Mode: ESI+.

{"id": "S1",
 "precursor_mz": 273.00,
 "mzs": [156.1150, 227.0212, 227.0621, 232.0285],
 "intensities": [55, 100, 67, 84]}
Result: Reads as inorganic or metal-containing ion. A better scan would help confirm this. The spectrum may be mixed. Retention time: 2.3 min.

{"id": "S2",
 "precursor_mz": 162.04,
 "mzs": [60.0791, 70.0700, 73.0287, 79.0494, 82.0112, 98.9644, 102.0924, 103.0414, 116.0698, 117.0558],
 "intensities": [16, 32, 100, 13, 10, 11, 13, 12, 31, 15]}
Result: By mass alone: 73.0287 C3H5O2+. Retention time: 2.3 min.

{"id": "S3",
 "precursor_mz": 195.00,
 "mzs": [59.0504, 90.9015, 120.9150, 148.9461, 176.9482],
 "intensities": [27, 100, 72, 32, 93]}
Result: Reads as inorganic or metal-containing ion. A better scan would help confirm this. The spectrum may be mixed. Retention time: 2.3 min.

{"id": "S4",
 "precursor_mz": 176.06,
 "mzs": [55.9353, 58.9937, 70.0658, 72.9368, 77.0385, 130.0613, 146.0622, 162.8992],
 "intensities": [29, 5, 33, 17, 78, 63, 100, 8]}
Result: Reads as inorganic or metal-containing ion. A better scan would help confirm this. Retention time: 2.3 min.

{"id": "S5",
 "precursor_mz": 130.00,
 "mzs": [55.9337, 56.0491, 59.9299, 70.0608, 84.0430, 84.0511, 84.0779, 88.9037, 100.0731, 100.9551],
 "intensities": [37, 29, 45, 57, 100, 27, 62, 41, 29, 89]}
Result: Reads as inorganic or metal-containing ion. Retention time: 2.3 min.

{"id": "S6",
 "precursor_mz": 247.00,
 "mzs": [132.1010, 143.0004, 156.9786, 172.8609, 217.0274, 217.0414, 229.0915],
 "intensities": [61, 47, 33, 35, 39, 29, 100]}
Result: Reads as inorganic or metal-containing ion. A better scan would help confirm this. Retention time: 2.3 min.

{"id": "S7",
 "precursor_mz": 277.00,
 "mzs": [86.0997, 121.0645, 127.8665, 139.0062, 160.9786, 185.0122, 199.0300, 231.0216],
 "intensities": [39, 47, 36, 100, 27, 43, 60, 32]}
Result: Reads as inorganic or metal-containing ion. A better scan would help confirm this. Retention time: 2.3 min.

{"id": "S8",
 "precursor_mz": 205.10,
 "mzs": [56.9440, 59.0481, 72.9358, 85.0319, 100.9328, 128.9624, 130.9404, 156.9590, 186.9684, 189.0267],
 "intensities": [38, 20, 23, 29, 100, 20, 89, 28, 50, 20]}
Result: Reads as inorganic or metal-containing ion. A better scan would help confirm this. Retention time: 2.3 min.

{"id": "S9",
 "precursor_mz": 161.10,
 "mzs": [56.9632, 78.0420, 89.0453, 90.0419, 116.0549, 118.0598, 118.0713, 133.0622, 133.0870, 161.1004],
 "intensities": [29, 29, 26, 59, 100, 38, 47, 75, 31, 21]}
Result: Reads as inorganic or metal-containing ion. A better scan would help confirm this. Retention time: 2.3 min.

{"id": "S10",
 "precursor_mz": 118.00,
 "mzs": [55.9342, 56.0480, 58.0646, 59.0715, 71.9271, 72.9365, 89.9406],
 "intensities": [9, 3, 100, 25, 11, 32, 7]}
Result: Reads as inorganic or metal-containing ion. Retention time: 2.3 min.

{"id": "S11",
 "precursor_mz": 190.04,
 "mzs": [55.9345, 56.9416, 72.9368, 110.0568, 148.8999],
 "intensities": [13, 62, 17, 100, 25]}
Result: Reads as inorganic or metal-containing ion. A better scan would help confirm this. Retention time: 2.3 min.

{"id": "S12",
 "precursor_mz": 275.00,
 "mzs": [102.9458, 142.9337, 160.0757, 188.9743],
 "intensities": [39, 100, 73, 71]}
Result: Reads as inorganic or metal-containing ion. A better scan would help confirm this. Retention time: 2.3 min.

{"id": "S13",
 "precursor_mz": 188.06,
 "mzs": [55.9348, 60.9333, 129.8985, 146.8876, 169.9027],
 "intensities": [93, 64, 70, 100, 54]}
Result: Reads as inorganic or metal-containing ion. A better scan would help confirm this. Retention time: 2.3 min.

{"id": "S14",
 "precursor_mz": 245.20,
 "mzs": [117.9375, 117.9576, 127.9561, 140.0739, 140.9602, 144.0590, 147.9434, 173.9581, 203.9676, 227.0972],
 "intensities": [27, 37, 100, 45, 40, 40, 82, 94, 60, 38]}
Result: Reads as inorganic or metal-containing ion. A better scan would help confirm this. Retention time: 2.3 min.

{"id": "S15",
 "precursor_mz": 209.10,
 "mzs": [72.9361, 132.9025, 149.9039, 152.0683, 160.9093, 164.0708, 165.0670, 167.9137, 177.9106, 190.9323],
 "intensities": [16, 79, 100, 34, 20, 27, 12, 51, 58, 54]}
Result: Reads as inorganic or metal-containing ion. Retention time: 2.3 min.

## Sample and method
Source: Mus musculus
MS platform: ABI Sciex 5600 TripleTOF
Sample metadata: treatment: none (chow diet); genotype: Ahr heterozygous (Ahr+/-); material: serum; chromatography: Reversed phase; ACQUITY UPLC BEH C18 (100 x 2.1mm,1.7um)
Study: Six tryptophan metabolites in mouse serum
